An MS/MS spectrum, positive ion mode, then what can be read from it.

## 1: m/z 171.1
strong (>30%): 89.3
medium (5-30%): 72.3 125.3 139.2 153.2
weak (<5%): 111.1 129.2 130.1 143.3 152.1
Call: Ion formula probably C7H11N2O3+. The call may need more than this one scan. Retention 10.7 min. Energy setting: 35.

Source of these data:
Species named by the depositors: Spinacia oleracea
Instrument: LTQ-FT (Thermo Fisher Scientific)
Sample: cultivar: Kurohaminstarland; organism: Spinacia oleracea; tissue: leaf
Data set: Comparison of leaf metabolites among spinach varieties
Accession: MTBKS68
